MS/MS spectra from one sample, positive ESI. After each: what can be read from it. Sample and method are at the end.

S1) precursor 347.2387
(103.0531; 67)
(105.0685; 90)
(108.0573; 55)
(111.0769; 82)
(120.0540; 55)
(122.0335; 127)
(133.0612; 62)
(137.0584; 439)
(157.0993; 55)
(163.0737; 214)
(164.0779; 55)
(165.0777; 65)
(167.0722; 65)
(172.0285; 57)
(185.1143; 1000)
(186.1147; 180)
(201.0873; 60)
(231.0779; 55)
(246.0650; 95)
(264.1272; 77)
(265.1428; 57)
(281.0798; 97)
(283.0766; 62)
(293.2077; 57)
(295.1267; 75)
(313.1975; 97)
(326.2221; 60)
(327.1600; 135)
The ion is C16H36NaO6+. A better scan would help confirm this. Estimated probability 0.92. Observed at 175 s.
Annotated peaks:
  111.0769 C5H12NaO+

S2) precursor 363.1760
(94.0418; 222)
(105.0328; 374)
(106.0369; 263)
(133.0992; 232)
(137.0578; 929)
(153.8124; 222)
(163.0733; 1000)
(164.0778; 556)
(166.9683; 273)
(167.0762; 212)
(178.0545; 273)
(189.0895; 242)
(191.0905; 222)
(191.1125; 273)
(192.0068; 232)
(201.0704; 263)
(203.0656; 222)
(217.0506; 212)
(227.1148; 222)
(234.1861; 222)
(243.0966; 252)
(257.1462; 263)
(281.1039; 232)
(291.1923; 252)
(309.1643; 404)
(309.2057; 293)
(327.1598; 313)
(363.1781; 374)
Ion formula probably C20H27O6+. A better scan would help confirm this. Observed at 176 s.

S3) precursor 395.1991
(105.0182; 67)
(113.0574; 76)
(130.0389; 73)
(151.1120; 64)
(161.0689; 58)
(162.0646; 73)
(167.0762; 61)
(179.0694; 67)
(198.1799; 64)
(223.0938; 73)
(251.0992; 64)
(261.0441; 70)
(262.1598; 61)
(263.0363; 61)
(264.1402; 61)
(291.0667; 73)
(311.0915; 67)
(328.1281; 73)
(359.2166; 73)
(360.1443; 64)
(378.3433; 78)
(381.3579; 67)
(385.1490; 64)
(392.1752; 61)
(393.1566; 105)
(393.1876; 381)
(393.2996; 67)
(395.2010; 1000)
Ion formula probably C19H32NaO7+. Another ion of the same compound would help confirm this. Observed at 184 s.

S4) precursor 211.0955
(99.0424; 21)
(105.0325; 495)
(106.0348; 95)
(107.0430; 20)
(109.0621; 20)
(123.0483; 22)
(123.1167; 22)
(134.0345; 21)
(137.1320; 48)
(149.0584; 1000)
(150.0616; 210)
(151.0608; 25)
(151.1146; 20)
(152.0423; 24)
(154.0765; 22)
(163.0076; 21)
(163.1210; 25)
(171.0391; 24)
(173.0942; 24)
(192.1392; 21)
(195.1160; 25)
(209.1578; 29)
Ion formula probably C11H15O4+. A better scan would help confirm this. Estimated probability 0.74. Observed at 186 s.
Annotated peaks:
  105.0325 C7H5O+
  149.0584 C9H9O2+ (loss of C2H6O2)
Candidates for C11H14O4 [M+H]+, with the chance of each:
  2-(2-Hydroxyethoxy)ethyl benzoate, O=C(OCCOCCO)c1ccccc1: 35%
  other: 65%

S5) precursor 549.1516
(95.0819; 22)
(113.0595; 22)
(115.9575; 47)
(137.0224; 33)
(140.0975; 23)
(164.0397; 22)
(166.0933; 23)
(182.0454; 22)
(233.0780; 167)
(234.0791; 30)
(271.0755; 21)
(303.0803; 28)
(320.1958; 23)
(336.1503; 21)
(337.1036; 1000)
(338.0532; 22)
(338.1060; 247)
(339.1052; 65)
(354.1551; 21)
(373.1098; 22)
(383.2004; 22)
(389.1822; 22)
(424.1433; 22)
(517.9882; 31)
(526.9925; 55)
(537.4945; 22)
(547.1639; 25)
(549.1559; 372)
Tentatively COc1cc(C(=O)OCC2OC(Oc3cc(OC)c(OC)c(OC)c3)C(O)C(O)C2O)cc(OC)c1O or a related isomer (C24H30O13, [M+Na]+). Another ion of the same compound would help confirm this. Estimated probability 0.52. Observed at 192 s.
Annotated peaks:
  337.1036 C18H18NaO5+
  549.1559 C24H30NaO13+ (precursor)

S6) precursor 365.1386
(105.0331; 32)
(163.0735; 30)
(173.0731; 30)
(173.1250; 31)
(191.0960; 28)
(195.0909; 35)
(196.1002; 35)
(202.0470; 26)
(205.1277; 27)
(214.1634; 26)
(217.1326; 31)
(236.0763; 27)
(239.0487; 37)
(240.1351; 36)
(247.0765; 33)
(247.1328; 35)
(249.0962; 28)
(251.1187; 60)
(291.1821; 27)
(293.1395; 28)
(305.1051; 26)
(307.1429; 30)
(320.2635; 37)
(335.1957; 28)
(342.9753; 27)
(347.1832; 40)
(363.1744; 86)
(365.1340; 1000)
Ion formula probably C20H22NaO5+. Another ion of the same compound would help confirm this. Observed at 195 s.

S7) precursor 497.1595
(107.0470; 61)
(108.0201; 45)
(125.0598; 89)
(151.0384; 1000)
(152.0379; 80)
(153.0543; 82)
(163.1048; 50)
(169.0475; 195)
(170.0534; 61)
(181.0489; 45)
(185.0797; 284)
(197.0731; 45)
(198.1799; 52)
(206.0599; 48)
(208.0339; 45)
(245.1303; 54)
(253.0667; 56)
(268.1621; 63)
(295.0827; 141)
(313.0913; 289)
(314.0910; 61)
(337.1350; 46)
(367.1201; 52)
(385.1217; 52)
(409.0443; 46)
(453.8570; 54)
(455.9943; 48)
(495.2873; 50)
Tentatively COc1cc(C(=O)OCC2OC(Oc3cc(OC)c(OC)c(OC)c3)C(O)C(O)C2O)ccc1O or a related isomer (C23H28O12, [M+H]+). Estimated probability 0.52. Observed at 196 s.
Annotated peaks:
  107.0470 C7H7O+
  125.0598 C7H9O2+
  151.0384 C8H7O3+
  153.0543 C8H9O3+
  169.0475 C8H9O4+
  181.0489 C9H9O4+
  185.0797 C9H13O4+
  245.1303 C19H17+
  253.0667 C12H13O6+
  295.0827 C14H15O7+
  313.0913 C14H17O8+
  367.1201 C14H23O11+
  385.1217 C21H21O7+
Candidates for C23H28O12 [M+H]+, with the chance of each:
  COc1cc(C(=O)OCC2OC(Oc3cc(OC)c(OC)c(OC)c3)C(O)C(O)C2O)ccc1O: 35%
  other: 65%

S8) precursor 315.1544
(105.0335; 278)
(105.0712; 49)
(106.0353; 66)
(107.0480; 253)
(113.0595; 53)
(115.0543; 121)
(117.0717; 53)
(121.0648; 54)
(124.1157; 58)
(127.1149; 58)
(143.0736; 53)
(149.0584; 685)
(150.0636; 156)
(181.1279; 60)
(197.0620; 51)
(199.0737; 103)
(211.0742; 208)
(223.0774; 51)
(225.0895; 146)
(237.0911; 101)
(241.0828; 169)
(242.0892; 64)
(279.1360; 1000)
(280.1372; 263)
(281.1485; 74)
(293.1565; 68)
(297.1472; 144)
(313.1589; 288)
Reads as calcium adduct ion (CaC13H27N2O4+). Estimated probability 0.55. Observed at 202 s.

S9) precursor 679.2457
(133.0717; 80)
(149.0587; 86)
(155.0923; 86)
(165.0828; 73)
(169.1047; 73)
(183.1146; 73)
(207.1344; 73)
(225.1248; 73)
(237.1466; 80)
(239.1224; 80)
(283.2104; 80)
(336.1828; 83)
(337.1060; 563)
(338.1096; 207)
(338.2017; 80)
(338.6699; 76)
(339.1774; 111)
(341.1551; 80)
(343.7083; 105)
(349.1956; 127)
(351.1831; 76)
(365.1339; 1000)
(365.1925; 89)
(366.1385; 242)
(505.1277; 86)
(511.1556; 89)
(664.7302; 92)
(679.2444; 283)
Ion formula probably C35H35N8O5S+. Estimated probability 0.58. Observed at 218 s.
Annotated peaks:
  155.0923 C6H11N4O+
  679.2444 C35H35N8O5S+ (precursor)
Candidates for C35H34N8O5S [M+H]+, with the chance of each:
  [C-]#[N+]C(=Cc1cc2c(s1)-c1ccc(N(C)CCOC(=O)NCc3ccc(COc4nc(N)nc5nc[nH]c45)cc3)cc1C2(C)C)C(=O)OC: 20%
  COC(=O)C(C#N)=Cc1cc2c(s1)-c1ccc(N(C)CCOC(=O)NCc3ccc(COc4nc(N)nc5nc[nH]c45)cc3)cc1C2(C)C: 10%
  other: 70%

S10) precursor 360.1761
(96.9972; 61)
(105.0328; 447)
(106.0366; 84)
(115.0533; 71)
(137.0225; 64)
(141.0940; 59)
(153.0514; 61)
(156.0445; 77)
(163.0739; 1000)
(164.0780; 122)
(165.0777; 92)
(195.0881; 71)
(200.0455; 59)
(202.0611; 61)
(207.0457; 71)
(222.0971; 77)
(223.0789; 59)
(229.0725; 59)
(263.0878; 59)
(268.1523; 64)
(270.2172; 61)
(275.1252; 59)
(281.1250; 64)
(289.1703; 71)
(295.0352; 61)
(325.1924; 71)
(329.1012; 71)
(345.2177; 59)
Ion formula probably C20H26NO5+. A better scan would help confirm this. Estimated probability 0.77. Observed at 220 s.
Annotated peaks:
  105.0328 C7H5O+
  115.0533 C9H7+
  137.0225 C7H5O3+
  156.0445 C10H6NO+
  163.0739 C10H11O2+
  263.0878 C14H15O5+ (loss of C6H11N)
  268.1523 C14H22NO4+ (loss of C6H4O)
  275.1252 C16H19O4+ (loss of C4H7NO)

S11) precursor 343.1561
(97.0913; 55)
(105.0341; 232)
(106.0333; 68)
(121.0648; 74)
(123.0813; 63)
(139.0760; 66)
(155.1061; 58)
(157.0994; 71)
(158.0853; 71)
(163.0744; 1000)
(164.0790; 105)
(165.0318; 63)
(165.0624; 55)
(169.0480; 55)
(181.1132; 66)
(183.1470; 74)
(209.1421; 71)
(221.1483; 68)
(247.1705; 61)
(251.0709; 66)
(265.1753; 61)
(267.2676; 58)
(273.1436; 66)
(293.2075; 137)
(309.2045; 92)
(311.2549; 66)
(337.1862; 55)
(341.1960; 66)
Likely Di(propylene glycol) dibenzoate, CC(COCC(C)OC(=O)c1ccccc1)OC(=O)c1ccccc1 or a close isomer (C20H22O5, [M+H]+). Estimated probability 0.75. Observed at 221 s.
Annotated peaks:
  105.0341 C7H5O+
  121.0648 C8H9O+
  123.0813 C8H11O+
  139.0760 C8H11O2+
  155.1061 C9H15O2+
  157.0994 C12H13+
  163.0744 C10H11O2+
  169.0480 C8H9O4+
Candidates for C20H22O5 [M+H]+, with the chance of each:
  Di(propylene glycol) dibenzoate, CC(COCC(C)OC(=O)c1ccccc1)OC(=O)c1ccccc1: 43%
  2-(2-benzoyloxypropoxy)propyl benzoate, CC(COC(=O)c1ccccc1)OCC(C)OC(=O)c1ccccc1: 5%
  3-(3-benzoyloxypropoxy)propyl benzoate, O=C(OCCCOCCCOC(=O)c1ccccc1)c1ccccc1: 4%
  other: 48%

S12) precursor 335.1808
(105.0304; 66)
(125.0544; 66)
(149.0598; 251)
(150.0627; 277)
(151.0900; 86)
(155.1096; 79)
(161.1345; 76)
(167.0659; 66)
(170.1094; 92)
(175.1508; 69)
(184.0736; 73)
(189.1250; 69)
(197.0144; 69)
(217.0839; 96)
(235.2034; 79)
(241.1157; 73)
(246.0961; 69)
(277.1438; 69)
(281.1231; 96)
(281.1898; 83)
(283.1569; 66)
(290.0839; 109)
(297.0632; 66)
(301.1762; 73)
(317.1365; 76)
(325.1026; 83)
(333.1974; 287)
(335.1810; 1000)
Ion formula probably C17H28NaO5+. Another ion of the same compound would help confirm this. Observed at 228 s.

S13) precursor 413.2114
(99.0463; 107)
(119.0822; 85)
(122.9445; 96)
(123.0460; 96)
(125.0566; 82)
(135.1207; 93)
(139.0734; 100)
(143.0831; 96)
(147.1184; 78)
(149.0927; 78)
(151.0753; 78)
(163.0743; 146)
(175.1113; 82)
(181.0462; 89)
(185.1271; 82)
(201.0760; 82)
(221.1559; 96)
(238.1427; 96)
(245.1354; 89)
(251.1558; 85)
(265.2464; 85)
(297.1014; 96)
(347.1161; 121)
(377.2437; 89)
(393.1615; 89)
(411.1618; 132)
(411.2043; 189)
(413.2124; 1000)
Ion formula probably C19H34NaO8+. Another ion of the same compound would help confirm this. Observed at 232 s.

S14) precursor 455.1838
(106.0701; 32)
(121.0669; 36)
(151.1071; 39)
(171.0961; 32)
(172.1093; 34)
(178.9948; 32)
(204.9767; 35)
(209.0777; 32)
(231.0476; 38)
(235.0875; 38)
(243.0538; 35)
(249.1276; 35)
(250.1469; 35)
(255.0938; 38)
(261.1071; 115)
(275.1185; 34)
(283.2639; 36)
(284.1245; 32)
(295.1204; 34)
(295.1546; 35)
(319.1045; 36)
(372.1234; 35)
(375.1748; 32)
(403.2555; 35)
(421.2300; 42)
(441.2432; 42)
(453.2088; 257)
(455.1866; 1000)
Ion formula probably C20H32NaO10+. Another ion of the same compound would help confirm this. Observed at 241 s.

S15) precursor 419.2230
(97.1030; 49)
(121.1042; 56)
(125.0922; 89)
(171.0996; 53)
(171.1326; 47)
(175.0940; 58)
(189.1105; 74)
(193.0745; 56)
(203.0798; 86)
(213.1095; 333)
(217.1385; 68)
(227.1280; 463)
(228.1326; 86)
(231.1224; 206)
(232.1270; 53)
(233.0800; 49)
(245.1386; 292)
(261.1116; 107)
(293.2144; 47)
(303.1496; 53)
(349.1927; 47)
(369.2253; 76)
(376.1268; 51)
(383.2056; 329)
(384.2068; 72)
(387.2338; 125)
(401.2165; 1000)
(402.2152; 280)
Ion formula probably C20H35O9+. Observed at 243 s.
Annotated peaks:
  171.0996 C9H15O3+
  175.0940 C8H15O4+
  189.1105 C9H17O4+
  213.1095 C11H17O4+
  227.1280 C12H19O4+
  231.1224 C11H19O5+
  245.1386 C12H21O5+
  383.2056 C20H31O7+ (loss of 2 H2O)
  401.2165 C20H33O8+ (loss of H2O)

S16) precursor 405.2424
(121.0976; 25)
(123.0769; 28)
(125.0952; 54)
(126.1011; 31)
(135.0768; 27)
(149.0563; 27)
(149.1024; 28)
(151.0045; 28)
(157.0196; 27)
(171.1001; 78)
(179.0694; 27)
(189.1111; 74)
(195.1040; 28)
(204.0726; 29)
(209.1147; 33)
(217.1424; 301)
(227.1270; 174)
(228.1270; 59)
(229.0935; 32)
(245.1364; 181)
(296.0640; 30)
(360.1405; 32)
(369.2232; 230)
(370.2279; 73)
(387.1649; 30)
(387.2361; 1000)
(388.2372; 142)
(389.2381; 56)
Ion formula probably C20H37O8+. Observed at 246 s.
Annotated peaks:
  125.0952 C8H13O+
  171.1001 C9H15O3+
  189.1111 C9H17O4+
  217.1424 C11H21O4+
  227.1270 C12H19O4+
  245.1364 C12H21O5+
  369.2232 C20H33O6+ (loss of 2 H2O)
  387.2361 C20H35O7+ (loss of H2O)

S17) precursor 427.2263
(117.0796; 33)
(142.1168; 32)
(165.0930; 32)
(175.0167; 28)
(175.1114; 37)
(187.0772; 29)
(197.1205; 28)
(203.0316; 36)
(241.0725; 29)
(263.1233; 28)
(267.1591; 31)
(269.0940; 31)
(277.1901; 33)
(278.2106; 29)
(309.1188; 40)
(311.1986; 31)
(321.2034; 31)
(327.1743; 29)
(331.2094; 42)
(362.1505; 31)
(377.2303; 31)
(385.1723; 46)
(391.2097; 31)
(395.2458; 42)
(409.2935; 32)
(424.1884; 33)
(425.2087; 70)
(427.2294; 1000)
The ion is C20H36NaO8+. Another ion of the same compound would help confirm this. Observed at 247 s.

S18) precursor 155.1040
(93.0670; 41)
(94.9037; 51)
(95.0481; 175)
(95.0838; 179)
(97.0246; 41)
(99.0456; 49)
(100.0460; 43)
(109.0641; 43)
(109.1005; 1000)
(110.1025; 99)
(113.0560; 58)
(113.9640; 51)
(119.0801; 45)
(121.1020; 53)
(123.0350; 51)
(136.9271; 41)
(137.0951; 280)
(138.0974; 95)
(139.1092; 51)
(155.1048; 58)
Ion formula probably C7H16NaO2+. Observed at 253 s.

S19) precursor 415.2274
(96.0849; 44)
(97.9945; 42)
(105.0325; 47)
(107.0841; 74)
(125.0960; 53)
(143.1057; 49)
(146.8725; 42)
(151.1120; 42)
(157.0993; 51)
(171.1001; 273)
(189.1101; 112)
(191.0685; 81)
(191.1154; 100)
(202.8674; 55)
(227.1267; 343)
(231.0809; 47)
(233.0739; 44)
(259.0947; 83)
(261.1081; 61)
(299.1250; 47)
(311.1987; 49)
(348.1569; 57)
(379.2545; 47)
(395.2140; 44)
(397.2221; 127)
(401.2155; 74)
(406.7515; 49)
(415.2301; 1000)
Ion formula probably C21H35O8+. Another ion of the same compound would help confirm this. Estimated probability 0.53. Observed at 253 s.
Annotated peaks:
  105.0325 C7H5O+
  107.0841 C8H11+
  125.0960 C8H13O+
  143.1057 C8H15O2+
  151.1120 C10H15O+
  157.0993 C12H13+
  171.1001 C9H15O3+
  189.1101 C9H17O4+
  191.0685 C11H11O3+
  227.1267 C12H19O4+
  299.1250 C18H19O4+
  397.2221 C21H33O7+ (loss of H2O)
  401.2155 C20H33O8+ (loss of CH2)
  415.2301 C21H35O8+ (precursor)

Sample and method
Species: Homo sapiens
Acquired on: maXis
Material: skin swab
Data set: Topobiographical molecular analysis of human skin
